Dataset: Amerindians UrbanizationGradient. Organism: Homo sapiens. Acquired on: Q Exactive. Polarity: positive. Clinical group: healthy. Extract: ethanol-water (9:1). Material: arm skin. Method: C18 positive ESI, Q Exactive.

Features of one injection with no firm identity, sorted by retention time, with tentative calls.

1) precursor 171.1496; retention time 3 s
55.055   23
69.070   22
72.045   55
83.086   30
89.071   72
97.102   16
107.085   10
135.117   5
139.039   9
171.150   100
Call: Ion C9H19N2O+, likely [M+H]+ of C9H18N2O; structure open. (p = 0.87).
Possible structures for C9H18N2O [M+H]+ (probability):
3-Cyclohexyl-1,1-dimethylurea, CN(C)C(=O)NC1CCCCC1, p=31%
something else, p=69%
Assigned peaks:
55.055: C4H7+
69.070: C5H9+
72.045: C3H6NO+
83.086: C6H11+
89.071: C3H9N2O+
97.102: C7H13+
107.085: C8H11+
171.150: C9H19N2O+ (precursor)

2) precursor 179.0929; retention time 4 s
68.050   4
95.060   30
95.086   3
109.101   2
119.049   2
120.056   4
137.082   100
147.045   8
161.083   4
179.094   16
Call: Ion C8H11N4O+, likely [M+H]+ of C8H10N4O; structure open. (p = 0.90).
Assigned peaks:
95.060: C5H7N2+
137.082: C6H9N4+
179.094: C8H11N4O+ (precursor)

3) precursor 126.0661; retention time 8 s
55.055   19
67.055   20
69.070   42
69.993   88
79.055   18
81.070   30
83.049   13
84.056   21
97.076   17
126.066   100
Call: Ion formula C5H8N3O+; adduct and structure open. This scan alone may not settle the call.

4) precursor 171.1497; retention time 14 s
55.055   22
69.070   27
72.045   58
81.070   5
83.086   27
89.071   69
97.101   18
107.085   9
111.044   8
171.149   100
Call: [M+H]+ of C9H18N2O; best candidate, uncertain: 3-Cyclohexyl-1,1-dimethylurea, CN(C)C(=O)NC1CCCCC1. (p = 0.60).
Possible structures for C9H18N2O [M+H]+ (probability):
3-Cyclohexyl-1,1-dimethylurea, CN(C)C(=O)NC1CCCCC1, p=60%
something else, p=40%
Assigned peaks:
55.055: C4H7+
69.070: C5H9+
72.045: C3H6NO+
81.070: C6H9+
83.086: C6H11+
89.071: C3H9N2O+
97.101: C7H13+
107.085: C8H11+
171.149: C9H19N2O+ (precursor)

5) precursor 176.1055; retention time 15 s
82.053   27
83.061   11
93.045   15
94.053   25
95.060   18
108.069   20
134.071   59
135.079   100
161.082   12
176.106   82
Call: Ion formula probably C9H15NNaO+. This ion alone may not settle the call. (p = 0.72).
Assigned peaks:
135.079: C7H12NaO+
176.106: C9H15NNaO+ (precursor)

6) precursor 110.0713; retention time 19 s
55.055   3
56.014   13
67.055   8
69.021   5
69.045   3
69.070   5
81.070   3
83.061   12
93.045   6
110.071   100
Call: Ion C5H8N3+, likely [M+H]+ of C5H7N3; structure open.

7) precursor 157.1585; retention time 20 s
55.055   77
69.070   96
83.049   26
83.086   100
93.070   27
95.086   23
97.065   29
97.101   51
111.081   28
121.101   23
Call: Ion C10H21O+, likely [M+H]+ of C10H20O; structure open. (p = 1.00).
Assigned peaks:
55.055: C4H7+
69.070: C5H9+
83.086: C6H11+
95.086: C7H11+
97.101: C7H13+

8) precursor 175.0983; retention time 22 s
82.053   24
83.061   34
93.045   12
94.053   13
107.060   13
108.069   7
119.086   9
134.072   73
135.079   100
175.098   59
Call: Ion formula probably C9H11N4+. (p = 0.83).
Assigned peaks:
83.061: C4H7N2+
93.045: C5H5N2+
94.053: C5H6N2+•
107.060: C6H7N2+
134.072: C7H8N3+
135.079: C7H9N3+•
175.098: C9H11N4+ (precursor)

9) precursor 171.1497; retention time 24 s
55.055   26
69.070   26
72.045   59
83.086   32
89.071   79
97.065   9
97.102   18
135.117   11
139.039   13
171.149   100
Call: Ion C9H19N2O+, likely [M+H]+ of C9H18N2O; structure open. (p = 0.86).
Possible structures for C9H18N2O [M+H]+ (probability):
3-Cyclohexyl-1,1-dimethylurea, CN(C)C(=O)NC1CCCCC1, p=30%
something else, p=70%
Assigned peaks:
55.055: C4H7+
69.070: C5H9+
72.045: C3H6NO+
83.086: C6H11+
89.071: C3H9N2O+
97.065: C6H9O+
97.102: C7H13+
171.149: C9H19N2O+ (precursor)

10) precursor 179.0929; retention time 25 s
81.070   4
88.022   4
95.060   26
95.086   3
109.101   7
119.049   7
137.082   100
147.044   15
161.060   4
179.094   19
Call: Ion C8H11N4O+, likely [M+H]+ of C8H10N4O; structure open. This scan alone may not settle the call. (p = 0.84).
Assigned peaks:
81.070: C6H9+
95.060: C5H7N2+
137.082: C6H9N4+
179.094: C8H11N4O+ (precursor)

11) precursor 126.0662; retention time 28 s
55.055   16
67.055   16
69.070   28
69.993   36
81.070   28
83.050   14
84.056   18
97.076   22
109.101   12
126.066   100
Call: Ion formula C5H8N3O+; adduct and structure open. This scan alone may not settle the call.

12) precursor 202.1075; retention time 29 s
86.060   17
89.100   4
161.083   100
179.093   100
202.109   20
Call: Ion formula C10H12N5+; adduct and structure open.

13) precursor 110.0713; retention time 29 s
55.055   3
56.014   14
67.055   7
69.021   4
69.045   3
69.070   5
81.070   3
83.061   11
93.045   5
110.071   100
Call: Ion C5H8N3+, likely [M+H]+ of C5H7N3; structure open.

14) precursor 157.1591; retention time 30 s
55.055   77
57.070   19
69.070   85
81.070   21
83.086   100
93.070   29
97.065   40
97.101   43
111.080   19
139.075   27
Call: Ion C10H21O+, likely [M+H]+ of C10H20O; structure open. (p = 1.00).
Assigned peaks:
55.055: C4H7+
57.070: C4H9+
69.070: C5H9+
81.070: C6H9+
83.086: C6H11+
97.101: C7H13+

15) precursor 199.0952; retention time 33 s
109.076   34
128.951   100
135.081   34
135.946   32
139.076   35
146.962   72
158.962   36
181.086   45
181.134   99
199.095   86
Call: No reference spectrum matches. No confident formula. Precursor loses H2O to 181.086. By mass alone: 109.076 C6H9N2+.

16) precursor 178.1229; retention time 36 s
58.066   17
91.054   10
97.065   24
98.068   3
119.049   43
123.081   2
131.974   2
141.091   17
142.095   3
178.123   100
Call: [M]+ of C11H16NO; a weak lead is trimethyl(phenacyl)azanium, C[N+](C)(C)CC(=O)c1ccccc1 or something close to it. (p = 0.51).
Possible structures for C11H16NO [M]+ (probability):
trimethyl(phenacyl)azanium, C[N+](C)(C)CC(=O)c1ccccc1, p=40%
something else, p=60%
Assigned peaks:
58.066: C3H8N+
91.054: C7H7+
97.065: C6H9O+
119.049: C8H7O+
178.123: C11H16NO+ (precursor)

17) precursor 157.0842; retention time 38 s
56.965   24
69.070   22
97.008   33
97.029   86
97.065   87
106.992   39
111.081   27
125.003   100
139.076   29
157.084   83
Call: Ion formula probably C6H14NaO3+. Some main peaks are unassigned, so the spectrum may be mixed.

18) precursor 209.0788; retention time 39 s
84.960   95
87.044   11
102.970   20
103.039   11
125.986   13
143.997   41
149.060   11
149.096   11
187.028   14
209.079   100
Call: Ion formula C9H14NaO4+; adduct and structure open. This ion alone may not settle the call. Some main peaks are unassigned, so the spectrum may be mixed.

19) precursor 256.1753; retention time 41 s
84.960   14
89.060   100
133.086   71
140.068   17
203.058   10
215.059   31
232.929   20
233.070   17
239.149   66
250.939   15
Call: [M+NH4]+ of C10H22O6; best candidate, uncertain: pentaethylene glycol, OCCOCCOCCOCCOCCO. (p = 0.53).
Possible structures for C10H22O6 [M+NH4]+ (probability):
pentaethylene glycol, OCCOCCOCCOCCOCCO, p=53%
something else, p=47%
Assigned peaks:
89.060: C4H9O2+
239.149: C10H23O6+

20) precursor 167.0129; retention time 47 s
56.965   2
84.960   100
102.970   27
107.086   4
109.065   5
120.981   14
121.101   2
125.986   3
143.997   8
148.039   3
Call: Likely inorganic or metal-containing ion. (p = 0.80)

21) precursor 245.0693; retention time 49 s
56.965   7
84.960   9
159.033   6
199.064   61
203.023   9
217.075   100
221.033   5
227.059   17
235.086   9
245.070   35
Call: Likely metal adduct ion. (p = 0.62)

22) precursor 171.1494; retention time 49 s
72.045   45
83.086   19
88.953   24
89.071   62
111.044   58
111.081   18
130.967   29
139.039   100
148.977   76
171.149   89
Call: Ion formula C9H19N2O+; adduct and structure open. Some main peaks are unassigned, so the spectrum may be mixed.

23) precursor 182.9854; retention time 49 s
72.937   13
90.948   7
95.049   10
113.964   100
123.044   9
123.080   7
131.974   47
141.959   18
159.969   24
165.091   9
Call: Probably not a sample metabolite as such: iron adduct ion, FeC5H7N2O2+. This scan alone may not settle the call. (p = 0.92)

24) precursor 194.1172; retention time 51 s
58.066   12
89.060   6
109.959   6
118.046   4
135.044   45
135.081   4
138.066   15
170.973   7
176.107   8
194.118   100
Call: Ion C11H16NO2+, likely [M+H]+ of C11H15NO2; structure open. (p = 0.72).
Assigned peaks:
58.066: C3H8N+
135.044: C8H7O2+
135.081: C9H11O+
176.107: C11H14NO+
194.118: C11H16NO2+ (precursor)

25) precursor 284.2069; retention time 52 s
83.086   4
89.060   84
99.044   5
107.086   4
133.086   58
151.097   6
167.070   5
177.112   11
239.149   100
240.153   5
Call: [M+NH4]+ of C12H26O6; best candidate, uncertain: 3,6,9,12,15-Pentaoxaheptadecan-1-ol, CCOCCOCCOCCOCCOCCO. (p = 0.53).
Possible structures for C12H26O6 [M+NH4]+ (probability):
3,6,9,12,15-Pentaoxaheptadecan-1-ol, CCOCCOCCOCCOCCOCCO, p=53%
something else, p=47%
Assigned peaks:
83.086: C6H11+
89.060: C4H9O2+
99.044: C5H7O2+
151.097: C6H15O4+
239.149: C10H23O6+

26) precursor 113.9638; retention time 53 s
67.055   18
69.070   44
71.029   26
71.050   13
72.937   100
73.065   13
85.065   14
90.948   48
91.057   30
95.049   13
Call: Probably not a sample metabolite as such: iron adduct ion, FeC2H4NO+. This scan alone may not settle the call. (p = 0.95)

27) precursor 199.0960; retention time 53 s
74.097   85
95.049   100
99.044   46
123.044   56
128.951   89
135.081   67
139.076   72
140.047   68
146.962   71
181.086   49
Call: Ion C10H15O4+, likely [M+H]+ of C10H14O4; structure open. This scan alone may not settle the call. (p = 0.90).
Assigned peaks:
95.049: C6H7O+
99.044: C5H7O2+
123.044: C7H7O2+
135.081: C9H11O+
139.076: C8H11O2+
140.047: C7H8O3+•
181.086: C10H13O3+

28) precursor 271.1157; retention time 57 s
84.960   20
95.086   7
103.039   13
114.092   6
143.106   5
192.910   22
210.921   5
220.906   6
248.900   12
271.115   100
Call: Ion formula probably C11H20NaO6+. This scan alone may not settle the call.

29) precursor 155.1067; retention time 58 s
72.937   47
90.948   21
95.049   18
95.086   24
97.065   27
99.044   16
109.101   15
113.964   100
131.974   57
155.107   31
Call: Ion C9H15O2+, likely [M+H]+ of C9H14O2; structure open. Some main peaks are unassigned, so the spectrum may be mixed.

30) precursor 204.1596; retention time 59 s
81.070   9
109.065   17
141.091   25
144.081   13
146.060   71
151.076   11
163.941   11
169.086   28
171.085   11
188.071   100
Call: Ion formula probably C10H22NO3+. This scan alone may not settle the call. Some main peaks are unassigned, so the spectrum may be mixed.
